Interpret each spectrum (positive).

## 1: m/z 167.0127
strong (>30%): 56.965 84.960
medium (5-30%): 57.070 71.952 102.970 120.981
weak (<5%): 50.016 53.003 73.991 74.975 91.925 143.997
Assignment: Reads as inorganic or metal-containing ion. RT 488 s.

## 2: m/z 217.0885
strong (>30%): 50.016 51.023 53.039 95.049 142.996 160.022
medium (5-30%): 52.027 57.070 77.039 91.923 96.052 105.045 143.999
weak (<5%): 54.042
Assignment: Ranked ion formulas (unconfirmed): C10H17O3S+ (49% of fragment height). By mass alone: 95.049 C6H7O+, 57.070 C4H9+, 53.039 C4H5+, 51.023 C4H3+. RT 488 s.

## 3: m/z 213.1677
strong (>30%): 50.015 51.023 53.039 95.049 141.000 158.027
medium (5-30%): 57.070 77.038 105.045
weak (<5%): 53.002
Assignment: Best ion formula, uncertain: C12H22NO2+. The selected precursor is its M+1 isotope peak. RT 491 s.

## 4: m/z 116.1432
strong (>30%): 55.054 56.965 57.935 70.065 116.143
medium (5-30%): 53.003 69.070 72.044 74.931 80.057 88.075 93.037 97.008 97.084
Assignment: No confident match or formula. RT 492 s.

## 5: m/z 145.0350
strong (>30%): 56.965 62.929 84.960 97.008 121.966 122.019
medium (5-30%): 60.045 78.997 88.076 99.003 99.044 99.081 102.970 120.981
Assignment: By mass alone: 99.044 C5H7O2+. RT 492 s.

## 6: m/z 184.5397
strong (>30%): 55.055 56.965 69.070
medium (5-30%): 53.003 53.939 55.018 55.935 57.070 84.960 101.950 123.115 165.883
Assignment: Not annotated. RT 494 s.

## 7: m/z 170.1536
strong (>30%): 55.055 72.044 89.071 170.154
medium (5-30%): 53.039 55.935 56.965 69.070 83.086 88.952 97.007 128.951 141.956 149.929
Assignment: C10H20NO+; most likely C10H19NO as [M+H]+. No structure assigned. RT 494 s.
Assigned peaks: 53.039 C4H5+ loss of C6H15NO | 55.055 C4H7+ loss of C6H13NO | 69.070 C5H9+ loss of C5H11NO | 72.044 C3H6NO+ loss of C7H14 | 83.086 C6H11+ loss of C4H9NO | 170.154 precursor

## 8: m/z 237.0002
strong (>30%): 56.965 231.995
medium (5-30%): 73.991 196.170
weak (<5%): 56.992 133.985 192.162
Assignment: Reads as calcium adduct ion (CaC8H9N2O2S+). RT 495 s.

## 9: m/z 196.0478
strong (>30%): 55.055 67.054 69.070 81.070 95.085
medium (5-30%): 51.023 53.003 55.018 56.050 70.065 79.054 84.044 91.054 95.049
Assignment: By mass alone: 91.054 C7H7+, 84.044 C4H6NO+, 56.050 C3H6N+, 55.018 C3H3O+, 51.023 C4H3+. RT 495 s.

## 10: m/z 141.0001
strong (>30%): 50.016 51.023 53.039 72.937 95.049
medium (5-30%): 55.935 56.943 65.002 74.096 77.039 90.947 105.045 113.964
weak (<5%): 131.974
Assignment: Composition C6H5O2S+; not identified further. Much of the strong signal is not assigned to this ion. RT 495 s.

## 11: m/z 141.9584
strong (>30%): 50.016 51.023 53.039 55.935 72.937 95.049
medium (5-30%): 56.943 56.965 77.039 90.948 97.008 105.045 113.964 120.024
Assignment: Reads as iron adduct ion (FeC3H4NO2+). RT 496 s.

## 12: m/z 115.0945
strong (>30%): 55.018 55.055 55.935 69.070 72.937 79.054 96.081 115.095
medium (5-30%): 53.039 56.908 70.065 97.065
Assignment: Tentatively Caprolactam, OC1=NCCCCC1 (C6H11NO, [M+H]+). The selected precursor is its M+1 isotope peak. RT 496 s.

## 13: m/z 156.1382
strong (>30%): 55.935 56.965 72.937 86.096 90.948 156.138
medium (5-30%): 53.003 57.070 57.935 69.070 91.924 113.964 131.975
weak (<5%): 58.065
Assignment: By mass alone: 86.096 C5H12N+, 69.070 C5H9+, 58.065 C3H8N+, 57.070 C4H9+. RT 496 s.

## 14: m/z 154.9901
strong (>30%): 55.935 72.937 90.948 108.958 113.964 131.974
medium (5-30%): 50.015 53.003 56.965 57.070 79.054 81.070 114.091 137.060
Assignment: Reads as inorganic or metal-containing ion. RT 499 s.

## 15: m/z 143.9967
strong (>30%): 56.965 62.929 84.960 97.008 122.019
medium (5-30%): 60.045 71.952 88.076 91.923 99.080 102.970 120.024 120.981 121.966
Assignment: Reads as inorganic or metal-containing ion. A better scan would help confirm this. RT 500 s.

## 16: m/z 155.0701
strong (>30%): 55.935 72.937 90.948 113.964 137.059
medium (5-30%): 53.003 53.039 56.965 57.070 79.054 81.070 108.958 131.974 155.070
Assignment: Best ion formula, uncertain: C8H11O3+. This spectrum alone may not be enough to confirm it. Much of the strong signal is not assigned to this ion. RT 500 s.

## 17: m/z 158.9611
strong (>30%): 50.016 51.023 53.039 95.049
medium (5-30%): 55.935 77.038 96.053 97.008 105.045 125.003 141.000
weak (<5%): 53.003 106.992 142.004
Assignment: Not annotated. RT 501 s.

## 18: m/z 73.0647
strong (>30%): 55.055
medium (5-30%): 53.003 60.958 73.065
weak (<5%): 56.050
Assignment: C4H9O+; most likely C4H8O as [M+H]+. No structure assigned. Likely class: Organooxygen compounds. RT 501 s.
Ranked candidates for C4H8O [M+H]+: 2-methylpropanal, CC(C)C=O, p=0.17 | 3-Buten-1-ol, C=CCCO, p=0.07 | Cyclobutanol, OC1CCC1, p=0.06 | Butanone, CCC(C)=O, p=0.06 | none of these, p=0.64
Assigned peaks: 55.055 C4H7+ loss of H2O | 73.065 precursor

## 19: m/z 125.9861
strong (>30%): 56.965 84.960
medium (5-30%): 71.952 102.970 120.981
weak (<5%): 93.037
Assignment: Reads as inorganic or metal-containing ion. RT 502 s.

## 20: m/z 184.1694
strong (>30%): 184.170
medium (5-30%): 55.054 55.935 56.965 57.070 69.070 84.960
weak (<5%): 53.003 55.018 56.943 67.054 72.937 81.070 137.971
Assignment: Best ion formula, uncertain: C11H22NO+. RT 502 s.
Assigned peaks: 53.003 C3HO+ loss of C8H21N | 55.018 C3H3O+ loss of C8H19N | 55.054 C4H7+ loss of C7H15NO | 57.070 C4H9+ loss of C7H13NO | 67.054 C5H7+ loss of C6H15NO | 69.070 C5H9+ loss of C6H13NO | 81.070 C6H9+ loss of C5H13NO | 184.170 precursor

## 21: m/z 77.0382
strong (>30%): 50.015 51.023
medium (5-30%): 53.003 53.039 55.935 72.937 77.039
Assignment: Best ion formula, uncertain: C6H5+. RT 503 s.
Assigned peaks: 50.015 C4H2+• | 51.023 C4H3+ loss of C2H2 | 77.039 precursor

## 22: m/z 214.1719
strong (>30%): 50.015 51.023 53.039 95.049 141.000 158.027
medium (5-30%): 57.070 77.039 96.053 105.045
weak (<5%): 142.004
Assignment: No confident match or formula. RT 503 s.

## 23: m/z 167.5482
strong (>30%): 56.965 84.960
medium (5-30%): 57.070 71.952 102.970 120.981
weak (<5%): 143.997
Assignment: Reads as inorganic or metal-containing ion. RT 504 s.

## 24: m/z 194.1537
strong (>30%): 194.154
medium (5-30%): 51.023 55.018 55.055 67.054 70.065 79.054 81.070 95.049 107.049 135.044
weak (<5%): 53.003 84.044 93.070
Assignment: Best ion formula, uncertain: C12H20NO+. RT 505 s.
Assigned peaks: 51.023 C4H3+ loss of C8H17NO | 53.003 C3HO+ loss of C9H19N | 55.018 C3H3O+ loss of C9H17N | 55.055 C4H7+ loss of C8H13NO | 67.054 C5H7+ loss of C7H13NO | 70.065 C4H8N+ loss of C8H12O | 79.054 C6H7+ loss of C6H13NO | 81.070 C6H9+ loss of C6H11NO | 84.044 C4H6NO+ loss of C8H14 | 93.070 C7H9+ loss of C5H11NO | 95.049 C6H7O+ loss of C6H13N | 107.049 C7H7O+ loss of C5H13N | 194.154 precursor

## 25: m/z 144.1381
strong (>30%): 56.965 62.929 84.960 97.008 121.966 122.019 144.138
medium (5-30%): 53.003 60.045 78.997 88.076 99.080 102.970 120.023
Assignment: C8H18NO+; most likely C8H17NO as [M+H]+. No structure assigned. Much of the strong signal is not assigned to this ion. RT 506 s.

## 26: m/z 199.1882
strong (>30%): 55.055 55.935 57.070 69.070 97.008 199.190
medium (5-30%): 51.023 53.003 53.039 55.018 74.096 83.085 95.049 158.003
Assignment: C12H24NO+; most likely C12H23NO as [M+H]+. No structure assigned. The selected precursor is its M+1 isotope peak. RT 506 s.

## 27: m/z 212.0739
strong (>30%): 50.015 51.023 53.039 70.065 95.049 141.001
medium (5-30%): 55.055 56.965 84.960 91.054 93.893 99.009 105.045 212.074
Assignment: Best ion formula, uncertain: C10H14NO2S+. RT 507 s.
Ranked candidates for C10H13NO2S [M+H]+: 1-(benzenesulfonyl)pyrrolidine, O=S(=O)(c1ccccc1)N1CCCC1, p=0.44 | none of these, p=0.56
Assigned peaks: 50.015 C4H2+• | 51.023 C4H3+ loss of C6H11NO2S | 53.039 C4H5+ loss of C6H9NO2S | 55.055 C4H7+ loss of C6H7NO2S | 70.065 C4H8N+ loss of C6H6O2S | 91.054 C7H7+ loss of C3H7NO2S | 95.049 C6H7O+ loss of C4H7NOS | 141.001 C6H5O2S+ loss of C4H9N | 212.074 precursor

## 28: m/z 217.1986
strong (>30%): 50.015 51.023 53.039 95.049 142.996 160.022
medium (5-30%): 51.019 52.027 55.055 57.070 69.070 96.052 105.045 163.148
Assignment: By mass alone: 57.070 C4H9+. RT 508 s.

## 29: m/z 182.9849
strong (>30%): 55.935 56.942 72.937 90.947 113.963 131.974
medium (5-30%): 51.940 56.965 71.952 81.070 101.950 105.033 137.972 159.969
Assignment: Reads as inorganic or metal-containing ion. RT 509 s.

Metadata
Sample origin: Homo sapiens
Acquired on: Q Exactive
Run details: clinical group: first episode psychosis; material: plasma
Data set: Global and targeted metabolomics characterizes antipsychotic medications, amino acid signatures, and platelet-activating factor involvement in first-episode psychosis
